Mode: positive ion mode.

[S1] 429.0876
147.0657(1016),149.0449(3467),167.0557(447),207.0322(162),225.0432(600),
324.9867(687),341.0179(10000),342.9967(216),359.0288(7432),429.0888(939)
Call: Reads as siloxane background ion. Confidence 0.95. Observed at 21.5 min.

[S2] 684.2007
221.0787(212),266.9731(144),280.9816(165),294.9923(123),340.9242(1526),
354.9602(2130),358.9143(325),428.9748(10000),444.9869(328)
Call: Reads as siloxane background ion. This scan alone may not settle the call. Confidence 0.93. Observed at 21.6 min.

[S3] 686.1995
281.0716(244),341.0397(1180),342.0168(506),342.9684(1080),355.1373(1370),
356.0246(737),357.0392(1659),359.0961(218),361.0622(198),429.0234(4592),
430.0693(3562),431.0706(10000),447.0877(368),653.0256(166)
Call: Reads as siloxane background ion. This scan alone may not settle the call. Confidence 0.93. Observed at 21.6 min.

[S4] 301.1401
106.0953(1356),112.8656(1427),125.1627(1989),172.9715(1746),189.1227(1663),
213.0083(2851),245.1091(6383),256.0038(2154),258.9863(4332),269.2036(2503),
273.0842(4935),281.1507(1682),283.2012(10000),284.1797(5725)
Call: Composition C16H22NaO4+; not identified further. Another ion of the same compound would help confirm this. Observed at 21.7 min.

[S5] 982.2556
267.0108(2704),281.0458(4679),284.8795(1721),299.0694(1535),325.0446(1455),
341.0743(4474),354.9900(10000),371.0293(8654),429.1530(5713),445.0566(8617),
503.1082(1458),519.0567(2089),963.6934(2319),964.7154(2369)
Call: Reads as siloxane background ion. This scan alone may not settle the call. Confidence 0.93. Observed at 21.8 min.

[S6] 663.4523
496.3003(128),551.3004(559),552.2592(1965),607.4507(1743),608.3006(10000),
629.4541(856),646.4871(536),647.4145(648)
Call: Composition C42H64O4P+; not identified further. This scan alone may not settle the call. Much of the strong signal is not assigned to this ion. Observed at 21.9 min.

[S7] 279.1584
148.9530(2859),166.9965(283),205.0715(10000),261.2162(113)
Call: Composition C16H23O4+; not identified further. This scan alone may not settle the call. Much of the strong signal is not assigned to this ion. Observed at 22.1 min.

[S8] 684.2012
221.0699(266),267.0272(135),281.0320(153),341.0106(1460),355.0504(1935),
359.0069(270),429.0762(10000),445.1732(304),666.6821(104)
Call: Reads as siloxane background ion. This scan alone may not settle the call. Confidence 0.93. Observed at 22.1 min.

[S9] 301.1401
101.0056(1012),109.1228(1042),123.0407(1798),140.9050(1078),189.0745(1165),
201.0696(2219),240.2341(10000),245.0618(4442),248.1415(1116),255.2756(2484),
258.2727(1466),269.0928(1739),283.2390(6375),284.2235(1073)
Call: Composition C16H22NaO4+; not identified further. Another ion of the same compound would help confirm this. Much of the strong signal is not assigned to this ion. Observed at 22.2 min.

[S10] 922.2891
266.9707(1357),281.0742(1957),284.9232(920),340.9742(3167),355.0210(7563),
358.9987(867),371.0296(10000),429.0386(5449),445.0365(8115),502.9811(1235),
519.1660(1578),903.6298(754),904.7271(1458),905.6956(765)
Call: Reads as siloxane background ion. This scan alone may not settle the call. Confidence 0.93. Observed at 22.3 min.

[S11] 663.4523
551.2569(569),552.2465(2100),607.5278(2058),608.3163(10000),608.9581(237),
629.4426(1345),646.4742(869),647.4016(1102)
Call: Composition C42H64O4P+; not identified further. This scan alone may not settle the call. Much of the strong signal is not assigned to this ion. Observed at 22.4 min.

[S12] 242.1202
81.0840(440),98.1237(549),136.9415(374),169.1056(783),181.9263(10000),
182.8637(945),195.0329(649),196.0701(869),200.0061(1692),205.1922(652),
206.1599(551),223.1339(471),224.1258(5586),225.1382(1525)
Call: Best ion formula, uncertain: C12H20NO2S+. This scan alone may not settle the call. Much of the strong signal is not assigned to this ion. Observed at 22.5 min.

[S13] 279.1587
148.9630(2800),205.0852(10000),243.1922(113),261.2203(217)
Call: Ion C16H23O4+, likely [M+H]+ of C16H22O4; structure open. Confidence 0.78. Observed at 22.6 min.
Assigned peaks: 205.0852: C12H13O3+ loss of C4H10O

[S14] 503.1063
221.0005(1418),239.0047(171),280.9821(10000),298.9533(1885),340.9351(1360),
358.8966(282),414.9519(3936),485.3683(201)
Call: Reads as inorganic or metal-containing ion. Confidence 0.80. Observed at 22.6 min.

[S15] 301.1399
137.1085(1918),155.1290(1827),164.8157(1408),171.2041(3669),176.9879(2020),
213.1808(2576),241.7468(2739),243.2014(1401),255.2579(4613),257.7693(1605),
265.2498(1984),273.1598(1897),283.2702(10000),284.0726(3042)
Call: Best ion formula, uncertain: C16H22NaO4+. This scan alone may not settle the call. Observed at 22.7 min.

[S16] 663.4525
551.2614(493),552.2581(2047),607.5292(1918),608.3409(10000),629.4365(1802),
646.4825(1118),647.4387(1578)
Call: Composition C42H64O4P+; not identified further. This scan alone may not settle the call. Much of the strong signal is not assigned to this ion. Observed at 22.9 min.

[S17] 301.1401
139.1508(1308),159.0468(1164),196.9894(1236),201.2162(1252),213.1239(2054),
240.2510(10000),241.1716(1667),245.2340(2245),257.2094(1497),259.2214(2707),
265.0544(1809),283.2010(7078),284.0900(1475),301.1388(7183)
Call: Composition C16H22NaO4+; not identified further. Another ion of the same compound would help confirm this. Observed at 23.1 min.

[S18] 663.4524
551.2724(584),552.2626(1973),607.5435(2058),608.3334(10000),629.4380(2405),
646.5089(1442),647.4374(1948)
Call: Composition C42H64O4P+; not identified further. This scan alone may not settle the call. Much of the strong signal is not assigned to this ion. Observed at 23.2 min.

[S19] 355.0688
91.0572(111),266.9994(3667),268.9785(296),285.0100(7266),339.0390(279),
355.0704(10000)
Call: Reads as siloxane background ion. Confidence 0.95. Observed at 23.5 min.

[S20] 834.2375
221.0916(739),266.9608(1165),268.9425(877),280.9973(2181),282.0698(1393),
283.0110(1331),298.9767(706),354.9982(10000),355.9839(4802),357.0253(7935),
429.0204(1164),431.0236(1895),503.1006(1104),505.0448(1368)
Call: Reads as siloxane background ion. This scan alone may not settle the call. Confidence 0.93. Observed at 23.5 min.

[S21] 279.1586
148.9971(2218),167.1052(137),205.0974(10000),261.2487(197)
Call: Composition C16H23O4+; not identified further. This scan alone may not settle the call. Much of the strong signal is not assigned to this ion. Observed at 23.6 min.

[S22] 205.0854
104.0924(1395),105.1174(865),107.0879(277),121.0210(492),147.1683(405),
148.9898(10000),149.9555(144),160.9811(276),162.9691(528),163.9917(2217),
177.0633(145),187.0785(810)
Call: Best ion formula, uncertain: C12H13O3+. This scan alone may not settle the call. Much of the strong signal is not assigned to this ion. Observed at 23.8 min.

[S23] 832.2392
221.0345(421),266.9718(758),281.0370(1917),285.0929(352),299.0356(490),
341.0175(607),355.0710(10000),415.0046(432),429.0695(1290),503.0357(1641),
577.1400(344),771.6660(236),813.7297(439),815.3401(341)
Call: Reads as siloxane background ion. This scan alone may not settle the call. Confidence 0.93. Observed at 23.9 min.

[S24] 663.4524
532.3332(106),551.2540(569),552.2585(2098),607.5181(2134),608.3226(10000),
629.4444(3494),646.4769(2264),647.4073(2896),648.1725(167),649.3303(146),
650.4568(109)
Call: Composition C42H64O4P+; not identified further. This scan alone may not settle the call. Much of the strong signal is not assigned to this ion. Observed at 23.9 min.

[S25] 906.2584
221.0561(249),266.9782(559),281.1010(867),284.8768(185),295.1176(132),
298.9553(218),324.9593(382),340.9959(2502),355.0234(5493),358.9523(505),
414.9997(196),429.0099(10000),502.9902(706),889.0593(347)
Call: Reads as siloxane background ion. This scan alone may not settle the call. Confidence 0.93. Observed at 24.0 min.

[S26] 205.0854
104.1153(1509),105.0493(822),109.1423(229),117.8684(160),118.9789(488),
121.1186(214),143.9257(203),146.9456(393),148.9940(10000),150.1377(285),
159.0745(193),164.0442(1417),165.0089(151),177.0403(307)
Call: Best ion formula, uncertain: C12H13O3+. This scan alone may not settle the call. Much of the strong signal is not assigned to this ion. Observed at 24.1 min.

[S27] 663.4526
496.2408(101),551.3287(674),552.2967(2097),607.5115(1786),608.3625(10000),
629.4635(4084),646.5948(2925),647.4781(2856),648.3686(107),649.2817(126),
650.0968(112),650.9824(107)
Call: Composition C42H64O4P+; not identified further. This scan alone may not settle the call. Much of the strong signal is not assigned to this ion. Observed at 24.2 min.

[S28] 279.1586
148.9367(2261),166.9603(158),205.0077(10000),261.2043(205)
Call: Composition C16H23O4+; not identified further. This scan alone may not settle the call. Much of the strong signal is not assigned to this ion. Observed at 24.3 min.

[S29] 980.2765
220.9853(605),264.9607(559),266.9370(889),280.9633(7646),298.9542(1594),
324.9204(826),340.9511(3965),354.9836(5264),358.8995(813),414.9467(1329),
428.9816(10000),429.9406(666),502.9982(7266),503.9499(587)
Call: Ion C45H51NNaO22+, likely [M+Na]+ of C45H51NO22; structure open. This scan alone may not settle the call. Confidence 0.88. Observed at 24.5 min.
Assigned peaks: 358.8995: C4NaO18+ | 280.9633: C3H5O15+

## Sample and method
Acquired on: LTQ Velos ETD
Study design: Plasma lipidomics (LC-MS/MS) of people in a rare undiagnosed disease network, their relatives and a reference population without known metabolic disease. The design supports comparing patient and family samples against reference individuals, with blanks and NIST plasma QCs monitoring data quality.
Run type: blank
Method: LC-MS/MS lipidomics positive mode
Dataset: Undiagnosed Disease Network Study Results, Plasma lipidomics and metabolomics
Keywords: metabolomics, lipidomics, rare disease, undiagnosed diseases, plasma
